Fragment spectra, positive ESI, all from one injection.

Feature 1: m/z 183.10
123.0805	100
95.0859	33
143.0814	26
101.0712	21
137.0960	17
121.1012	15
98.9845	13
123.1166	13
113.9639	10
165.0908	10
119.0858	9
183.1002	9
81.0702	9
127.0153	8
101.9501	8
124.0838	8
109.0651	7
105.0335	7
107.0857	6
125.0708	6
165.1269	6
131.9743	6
Fragments with one fitting formula: 143.0814 C6H11N2O2+, 123.1166 C9H15+, 121.1012 C9H13+, 119.0858 C9H11+, 109.0651 C7H9O+, 107.0857 C8H11+, 95.0859 C7H11+, 81.0702 C6H9+. RT 12.5 min.

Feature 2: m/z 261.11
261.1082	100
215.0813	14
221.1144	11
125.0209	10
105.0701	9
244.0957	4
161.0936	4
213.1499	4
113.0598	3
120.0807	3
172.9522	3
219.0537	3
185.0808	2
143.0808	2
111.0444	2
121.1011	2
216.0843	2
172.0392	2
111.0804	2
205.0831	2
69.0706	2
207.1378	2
Fragments with one fitting formula: 121.1011 C9H13+, 120.0807 C8H10N+, 113.0598 C6H9O2+, 111.0444 C6H7O2+, 105.0701 C8H9+, 69.0706 C5H9+. RT 12.5 min.

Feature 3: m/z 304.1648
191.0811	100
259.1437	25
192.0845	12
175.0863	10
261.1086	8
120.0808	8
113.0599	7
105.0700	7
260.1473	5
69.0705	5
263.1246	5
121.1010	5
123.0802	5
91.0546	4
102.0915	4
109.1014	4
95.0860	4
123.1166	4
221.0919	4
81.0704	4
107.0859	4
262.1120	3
Fragments with one fitting formula: 120.0808 C8H10N+, 113.0599 C6H9O2+, 105.0700 C8H9+, 69.0705 C5H9+. RT 12.5 min.

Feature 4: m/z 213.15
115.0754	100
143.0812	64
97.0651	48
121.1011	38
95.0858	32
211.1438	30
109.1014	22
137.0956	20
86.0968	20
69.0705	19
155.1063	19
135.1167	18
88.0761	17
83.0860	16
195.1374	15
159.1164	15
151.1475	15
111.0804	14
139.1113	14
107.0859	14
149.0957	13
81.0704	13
Fragments with one fitting formula: 135.1167 C10H15+, 121.1011 C9H13+, 111.0804 C7H11O+, 109.1014 C8H13+, 107.0859 C8H11+, 97.0651 C6H9O+, 95.0858 C7H11+, 83.0860 C6H11+, 81.0704 C6H9+, 69.0705 C5H9+. RT 12.5 min.

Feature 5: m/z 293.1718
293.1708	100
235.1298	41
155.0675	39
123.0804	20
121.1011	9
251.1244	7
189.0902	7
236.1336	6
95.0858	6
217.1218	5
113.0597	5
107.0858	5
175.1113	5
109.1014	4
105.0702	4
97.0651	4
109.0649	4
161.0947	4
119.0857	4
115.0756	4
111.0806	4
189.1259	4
Fragments with one fitting formula: 121.1011 C9H13+, 115.0756 C6H11O2+, 111.0806 C7H11O+, 109.1014 C8H13+, 109.0649 C7H9O+, 107.0858 C8H11+, 97.0651 C6H9O+, 95.0858 C7H11+. RT 12.5 min.

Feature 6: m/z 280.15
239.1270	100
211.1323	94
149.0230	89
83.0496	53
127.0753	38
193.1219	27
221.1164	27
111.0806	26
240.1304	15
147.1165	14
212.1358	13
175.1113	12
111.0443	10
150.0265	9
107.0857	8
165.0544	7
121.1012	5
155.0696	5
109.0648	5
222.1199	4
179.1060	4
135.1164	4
Fragments with one fitting formula: 121.1012 C9H13+, 109.0648 C7H9O+, 83.0496 C5H7O+. RT 12.6 min.

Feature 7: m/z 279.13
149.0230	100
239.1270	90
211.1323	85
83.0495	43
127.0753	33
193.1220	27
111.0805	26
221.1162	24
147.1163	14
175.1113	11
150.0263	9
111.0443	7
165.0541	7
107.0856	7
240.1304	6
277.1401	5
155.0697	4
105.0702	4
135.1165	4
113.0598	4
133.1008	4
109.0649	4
Fragments with one fitting formula: 111.0805 C7H11O+, 111.0443 C6H7O2+, 107.0856 C8H11+, 83.0495 C5H7O+. RT 12.6 min.

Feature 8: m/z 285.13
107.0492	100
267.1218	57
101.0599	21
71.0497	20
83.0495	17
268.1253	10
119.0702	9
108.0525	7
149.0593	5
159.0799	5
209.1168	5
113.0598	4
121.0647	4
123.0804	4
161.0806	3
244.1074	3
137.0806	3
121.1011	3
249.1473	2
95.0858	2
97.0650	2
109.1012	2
Fragments with one fitting formula: 119.0702 C5H11O3+, 107.0492 C7H7O+, 101.0599 C5H9O2+, 83.0495 C5H7O+, 71.0497 C4H7O+. RT 12.6 min.

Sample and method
Organism: Nostoc punctiforme
MS platform: Q Exactive
Preparation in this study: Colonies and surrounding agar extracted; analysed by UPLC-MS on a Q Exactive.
Medium: BG110 agar (no nitrogen)
Extract: colony and surrounding agar
Strain: ATCC 29133 (PCC 73102)
Genotype: wild type
Dataset: Nostoc punctiforme ATCC 29133
Repository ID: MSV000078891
